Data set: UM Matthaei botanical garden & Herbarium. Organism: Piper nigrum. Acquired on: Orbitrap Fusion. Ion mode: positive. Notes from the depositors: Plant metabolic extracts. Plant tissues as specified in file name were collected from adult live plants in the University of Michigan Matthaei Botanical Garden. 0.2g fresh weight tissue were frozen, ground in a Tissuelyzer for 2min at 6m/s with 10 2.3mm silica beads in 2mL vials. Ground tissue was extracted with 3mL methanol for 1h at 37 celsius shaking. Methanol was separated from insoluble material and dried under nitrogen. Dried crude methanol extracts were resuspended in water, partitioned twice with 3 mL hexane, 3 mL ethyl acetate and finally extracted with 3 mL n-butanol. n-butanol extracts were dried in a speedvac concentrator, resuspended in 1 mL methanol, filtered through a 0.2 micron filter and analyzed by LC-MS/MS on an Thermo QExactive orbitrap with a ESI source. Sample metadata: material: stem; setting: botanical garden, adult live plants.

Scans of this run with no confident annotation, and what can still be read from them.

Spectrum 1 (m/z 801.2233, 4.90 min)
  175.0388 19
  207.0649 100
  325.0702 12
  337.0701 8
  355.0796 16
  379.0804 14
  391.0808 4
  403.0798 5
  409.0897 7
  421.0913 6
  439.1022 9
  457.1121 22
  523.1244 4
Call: Peaks explained: 457.1121 C23H21O10+, 439.1022 C23H19O9+, 379.0804 C21H15O7+, 325.0702 C18H13O6+, 207.0649 C11H11O4+, 175.0388 C10H7O3+. Tentatively COc1cc(C=CC(=O)OC2C(c3c(O)c(C4OC(CO)C(O)C(O)C4O)c4oc(-c5ccc(O)cc5)cc(=O)c4c3O)OC(CO)C(O)C2O)cc(OC)c1O or a related isomer (C38H40O19, [M+H]+). Likely class: Flavonoids.
Structure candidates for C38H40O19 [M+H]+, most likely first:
COc1cc(C=CC(=O)OC2C(c3c(O)c(C4OC(CO)C(O)C(O)C4O)c(O)c4c(=O)cc(-c5ccc(O)cc5)oc34)OC(CO)C(O)C2O)cc(OC)c1O (0.30)
COc1cc(C=CC(=O)OC2C(c3c(O)c(C4OC(CO)C(O)C(O)C4O)c4oc(-c5ccc(O)cc5)cc(=O)c4c3O)OC(CO)C(O)C2O)cc(OC)c1O (0.26)
other (0.44)

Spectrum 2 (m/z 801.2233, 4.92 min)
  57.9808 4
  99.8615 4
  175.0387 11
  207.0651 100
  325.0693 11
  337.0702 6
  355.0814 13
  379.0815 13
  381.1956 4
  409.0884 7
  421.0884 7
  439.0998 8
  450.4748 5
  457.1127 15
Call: Assigned ions: 457.1127 C23H21O10+, 379.0815 C21H15O7+, 355.0814 C19H15O7+, 207.0651 C11H11O4+. Tentatively COc1cc(C=CC(=O)OC2C(c3c(O)c(C4OC(CO)C(O)C(O)C4O)c4oc(-c5ccc(O)cc5)cc(=O)c4c3O)OC(CO)C(O)C2O)cc(OC)c1O or a related isomer (C38H40O19, [M+H]+). Likely class: Flavonoids.
Structure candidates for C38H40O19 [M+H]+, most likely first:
COc1cc(C=CC(=O)OC2C(c3c(O)c(C4OC(CO)C(O)C(O)C4O)c(O)c4c(=O)cc(-c5ccc(O)cc5)oc34)OC(CO)C(O)C2O)cc(OC)c1O (0.30)
COc1cc(C=CC(=O)OC2C(c3c(O)c(C4OC(CO)C(O)C(O)C4O)c4oc(-c5ccc(O)cc5)cc(=O)c4c3O)OC(CO)C(O)C2O)cc(OC)c1O (0.26)
other (0.44)

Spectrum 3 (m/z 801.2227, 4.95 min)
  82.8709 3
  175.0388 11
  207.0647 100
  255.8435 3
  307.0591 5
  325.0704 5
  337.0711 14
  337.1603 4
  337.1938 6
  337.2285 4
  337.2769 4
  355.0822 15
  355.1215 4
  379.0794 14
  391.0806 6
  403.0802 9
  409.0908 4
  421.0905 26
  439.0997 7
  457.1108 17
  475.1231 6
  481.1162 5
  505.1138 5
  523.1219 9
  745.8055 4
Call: Assigned ions: 421.0905 C23H17O8+, 403.0802 C23H15O7+, 355.0822 C19H15O7+, 337.0711 C19H13O6+, 207.0647 C11H11O4+, 175.0388 C10H7O3+. Tentatively COc1cc(C=CC(=O)OC2C(c3c(O)c(C4OC(CO)C(O)C(O)C4O)c4oc(-c5ccc(O)cc5)cc(=O)c4c3O)OC(CO)C(O)C2O)cc(OC)c1O or a related isomer (C38H40O19, [M+H]+). Likely class: Flavonoids.
Structure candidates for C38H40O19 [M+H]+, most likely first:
COc1cc(C=CC(=O)OC2C(c3c(O)c(C4OC(CO)C(O)C(O)C4O)c(O)c4c(=O)cc(-c5ccc(O)cc5)oc34)OC(CO)C(O)C2O)cc(OC)c1O (0.30)
COc1cc(C=CC(=O)OC2C(c3c(O)c(C4OC(CO)C(O)C(O)C4O)c4oc(-c5ccc(O)cc5)cc(=O)c4c3O)OC(CO)C(O)C2O)cc(OC)c1O (0.26)
other (0.44)

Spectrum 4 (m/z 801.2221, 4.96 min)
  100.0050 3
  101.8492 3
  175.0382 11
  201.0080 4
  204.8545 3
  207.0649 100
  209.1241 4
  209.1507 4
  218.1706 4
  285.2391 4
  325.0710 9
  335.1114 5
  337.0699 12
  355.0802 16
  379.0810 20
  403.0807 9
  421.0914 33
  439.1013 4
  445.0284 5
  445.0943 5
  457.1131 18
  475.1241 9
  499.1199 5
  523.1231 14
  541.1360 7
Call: Main product ions: 421.0914 C23H17O8+, 379.0810 C21H15O7+, 207.0649 C11H11O4+. Tentatively COc1cc(C=CC(=O)OC2C(c3c(O)c(C4OC(CO)C(O)C(O)C4O)c4oc(-c5ccc(O)cc5)cc(=O)c4c3O)OC(CO)C(O)C2O)cc(OC)c1O or a related isomer (C38H40O19, [M+H]+). Likely class: Flavonoids.
Structure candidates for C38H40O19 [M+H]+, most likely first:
COc1cc(C=CC(=O)OC2C(c3c(O)c(C4OC(CO)C(O)C(O)C4O)c(O)c4c(=O)cc(-c5ccc(O)cc5)oc34)OC(CO)C(O)C2O)cc(OC)c1O (0.30)
COc1cc(C=CC(=O)OC2C(c3c(O)c(C4OC(CO)C(O)C(O)C4O)c4oc(-c5ccc(O)cc5)cc(=O)c4c3O)OC(CO)C(O)C2O)cc(OC)c1O (0.26)
other (0.44)

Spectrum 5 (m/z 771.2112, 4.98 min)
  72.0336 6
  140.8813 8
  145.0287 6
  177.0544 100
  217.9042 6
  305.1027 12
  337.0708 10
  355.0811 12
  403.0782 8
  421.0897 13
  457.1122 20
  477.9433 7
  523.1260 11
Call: Best ion formula, uncertain: C37H39O18+. A better scan would help confirm this.

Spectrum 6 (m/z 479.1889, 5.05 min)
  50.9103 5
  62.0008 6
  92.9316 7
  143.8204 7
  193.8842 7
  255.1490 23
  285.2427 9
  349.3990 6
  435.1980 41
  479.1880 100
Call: Losses from the precursor: CO2 to 435.1980. Composition C22H32NaO10+; not identified further. A better scan would help confirm this.

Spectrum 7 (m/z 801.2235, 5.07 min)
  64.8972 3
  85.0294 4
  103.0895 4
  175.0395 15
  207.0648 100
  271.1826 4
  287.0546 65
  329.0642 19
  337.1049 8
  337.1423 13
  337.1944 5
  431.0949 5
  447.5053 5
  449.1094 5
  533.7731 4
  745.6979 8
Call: Main product ions: 287.0546 C15H11O6+, 207.0648 C11H11O4+. Tentatively COc1cc(C=CC(=O)OC2C(Oc3c(-c4ccc(O)cc4)oc4cc(O)cc(O)c4c3=O)OC(COC3OC(C)C(O)C(O)C3O)C(O)C2O)cc(OC)c1O or a related isomer (C38H40O19, [M+H]+). Likely class: Flavonoids.
Structure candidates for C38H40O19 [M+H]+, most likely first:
COc1cc(C=CC(=O)OC2C(Oc3c(-c4ccc(O)cc4)oc4cc(O)cc(O)c4c3=O)OC(COC3OC(C)C(O)C(O)C3O)C(O)C2O)cc(OC)c1O (0.35)
COc1cc(C=CC(=O)OCC2OC(Oc3c(-c4ccc(O)cc4)oc4cc(OC5OC(C)C(O)C(O)C5O)cc(O)c4c3=O)C(O)C(O)C2O)cc(OC)c1O (0.05)
other (0.60)

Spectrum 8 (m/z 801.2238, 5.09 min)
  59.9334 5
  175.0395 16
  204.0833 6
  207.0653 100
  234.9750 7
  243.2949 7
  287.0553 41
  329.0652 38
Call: Fragments: 329.0652 C17H13O7+, 287.0553 C15H11O6+, 207.0653 C11H11O4+, 175.0395 C10H7O3+. Tentatively COc1cc(C=CC(=O)OC2C(Oc3c(-c4ccc(O)cc4)oc4cc(O)cc(O)c4c3=O)OC(COC3OC(C)C(O)C(O)C3O)C(O)C2O)cc(OC)c1O or a related isomer (C38H40O19, [M+H]+). Likely class: Flavonoids.
Structure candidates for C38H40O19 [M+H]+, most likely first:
COc1cc(C=CC(=O)OC2C(Oc3c(-c4ccc(O)cc4)oc4cc(O)cc(O)c4c3=O)OC(COC3OC(C)C(O)C(O)C3O)C(O)C2O)cc(OC)c1O (0.35)
COc1cc(C=CC(=O)OCC2OC(Oc3c(-c4ccc(O)cc4)oc4cc(OC5OC(C)C(O)C(O)C5O)cc(O)c4c3=O)C(O)C(O)C2O)cc(OC)c1O (0.05)
other (0.60)

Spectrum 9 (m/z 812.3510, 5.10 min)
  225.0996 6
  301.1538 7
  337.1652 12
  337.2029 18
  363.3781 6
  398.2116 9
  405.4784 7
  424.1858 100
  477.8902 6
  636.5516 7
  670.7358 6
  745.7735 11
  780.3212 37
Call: Best ion formula, uncertain: C46H51N3NaO9+. This ion alone may not settle the call.

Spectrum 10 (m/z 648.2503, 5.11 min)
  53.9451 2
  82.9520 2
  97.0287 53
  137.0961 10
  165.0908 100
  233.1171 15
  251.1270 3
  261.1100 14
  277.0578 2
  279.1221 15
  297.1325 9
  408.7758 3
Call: Main product ions: 165.0908 C10H13O2+, 97.0287 C5H5O2+. Best ion formula, uncertain: C28H42NO16+.

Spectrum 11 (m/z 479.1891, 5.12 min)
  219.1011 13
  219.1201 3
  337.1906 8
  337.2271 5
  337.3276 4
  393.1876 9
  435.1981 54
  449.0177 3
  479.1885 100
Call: Losses from the precursor: CO2 to 435.1981, C3H2O3 to 393.1876. Formula: undetermined. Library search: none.

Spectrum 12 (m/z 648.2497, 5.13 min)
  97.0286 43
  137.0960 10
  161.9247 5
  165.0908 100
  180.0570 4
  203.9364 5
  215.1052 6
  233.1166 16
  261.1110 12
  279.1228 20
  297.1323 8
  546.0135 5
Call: Peaks explained: 297.1323 C15H21O6+, 279.1228 C15H19O5+, 233.1166 C14H17O3+, 165.0908 C10H13O2+, 137.0960 C9H13O+, 97.0286 C5H5O2+. Best ion formula, uncertain: C28H42NO16+.

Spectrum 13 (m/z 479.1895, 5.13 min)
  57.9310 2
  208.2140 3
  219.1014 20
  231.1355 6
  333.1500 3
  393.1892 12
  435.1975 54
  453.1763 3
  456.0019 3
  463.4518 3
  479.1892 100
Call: Losses from the precursor: C3H2O3 to 393.1892. Best ion formula, uncertain: C24H31O10+. Possibly formed in the source.

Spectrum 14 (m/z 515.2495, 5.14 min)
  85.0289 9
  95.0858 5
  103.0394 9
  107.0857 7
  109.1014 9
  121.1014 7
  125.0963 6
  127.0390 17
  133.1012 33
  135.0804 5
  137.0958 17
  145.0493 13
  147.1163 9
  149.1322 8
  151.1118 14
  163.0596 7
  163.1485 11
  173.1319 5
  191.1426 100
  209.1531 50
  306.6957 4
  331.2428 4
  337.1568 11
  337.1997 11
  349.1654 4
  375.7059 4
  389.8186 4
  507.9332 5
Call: Losses from the precursor: C12H20O10 to 191.1426. Fragment formulas: 209.1531 C13H21O2+, 191.1426 C13H19O+. Ion C25H39O11+, likely [M+H]+ of C25H38O11; structure open.
Structure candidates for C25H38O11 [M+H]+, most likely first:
CC1=CC(=O)CC(C)(C)C1C=CC(C)OC1OC(COC(=O)CC(C)(O)CC(=O)O)C(O)C(O)C1O (in silico) (0.09)
CC1=CC(=O)CC(C)(C)C1C=CC(C)OC1OC(CO)C(O)C(OC(=O)CC(C)(O)CC(=O)O)C1O (in silico) (0.07)
other (0.84)

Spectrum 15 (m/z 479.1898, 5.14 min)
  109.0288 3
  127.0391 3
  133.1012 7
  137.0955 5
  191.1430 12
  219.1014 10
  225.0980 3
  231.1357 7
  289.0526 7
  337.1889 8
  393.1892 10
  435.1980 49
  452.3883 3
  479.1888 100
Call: Losses from the precursor: C3H2O3 to 393.1892. Best ion formula, uncertain: C24H31O10+. Possibly formed in the source.
